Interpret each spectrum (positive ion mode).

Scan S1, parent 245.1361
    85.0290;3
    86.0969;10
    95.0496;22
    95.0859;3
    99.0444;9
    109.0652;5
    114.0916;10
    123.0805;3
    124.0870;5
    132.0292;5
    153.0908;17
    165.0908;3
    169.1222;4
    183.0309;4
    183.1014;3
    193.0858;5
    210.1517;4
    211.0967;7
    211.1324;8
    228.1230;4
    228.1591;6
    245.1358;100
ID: Low-mass fragments fit 124.0870 C6H10N3+, 114.0916 C6H12NO+, 95.0859 C7H11+, 86.0969 C5H12N+. No formula scored well. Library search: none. RT = 106 s

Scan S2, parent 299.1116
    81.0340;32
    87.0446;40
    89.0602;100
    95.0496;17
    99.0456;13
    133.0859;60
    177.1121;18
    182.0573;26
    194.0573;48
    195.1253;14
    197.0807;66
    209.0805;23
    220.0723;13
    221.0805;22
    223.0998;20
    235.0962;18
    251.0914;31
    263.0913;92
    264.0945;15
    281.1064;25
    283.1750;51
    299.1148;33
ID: Ion formula probably C14H19O7+. A better scan would help confirm this. RT = 105 s.
Peak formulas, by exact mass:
- 81.0340 C5H5O+
- 87.0446 C4H7O2+
- 89.0602 C4H9O2+
- 95.0496 C6H7O+
- 133.0859 C6H13O3+
- 182.0573 C9H10O4+•
- 194.0573 C10H10O4+•
- 197.0807 C10H13O4+
- 209.0805 C11H13O4+ loss of C3H6O3
- 220.0723 C12H12O4+•
- 221.0805 C12H13O4+ loss of C2H6O3
- 235.0962 C13H15O4+ loss of CH2O2 + H2O
- 251.0914 C13H15O5+ loss of CH4O2
- 263.0913 C14H15O5+ loss of 2 H2O
- 299.1148 C14H19O7+ precursor

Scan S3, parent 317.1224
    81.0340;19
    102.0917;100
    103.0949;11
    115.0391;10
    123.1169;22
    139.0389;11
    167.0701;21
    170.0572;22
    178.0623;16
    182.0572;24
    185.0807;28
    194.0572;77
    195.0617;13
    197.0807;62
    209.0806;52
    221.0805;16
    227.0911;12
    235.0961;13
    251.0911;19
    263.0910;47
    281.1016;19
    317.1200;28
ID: C14H21O8+; most likely C14H20O8 as [M+H]+. No structure assigned. RT = 107 s.
Peak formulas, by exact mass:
- 81.0340 C5H5O+
- 115.0391 C5H7O3+
- 123.1169 C9H15+
- 139.0389 C7H7O3+
- 167.0701 C9H11O3+
- 170.0572 C8H10O4+•
- 178.0623 C10H10O3+•
- 182.0572 C9H10O4+•
- 185.0807 C9H13O4+
- 194.0572 C10H10O4+•
- 197.0807 C10H13O4+
- 209.0806 C11H13O4+
- 221.0805 C12H13O4+ loss of C2H8O4
- 227.0911 C11H15O5+ loss of C3H6O3
- 235.0961 C13H15O4+ loss of CH6O4
- 251.0911 C13H15O5+ loss of CH6O3
- 263.0910 C14H15O5+ loss of 3 H2O
- 281.1016 C14H17O6+ loss of 2 H2O
- 317.1200 C14H21O8+ precursor

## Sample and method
Listed for the study as a whole: Homo sapiens, environmental samples
Instrument: Orbitrap (Q-Exactive)
Study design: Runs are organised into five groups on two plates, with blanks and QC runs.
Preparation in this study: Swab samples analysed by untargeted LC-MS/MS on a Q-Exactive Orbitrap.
Run details: material: swab
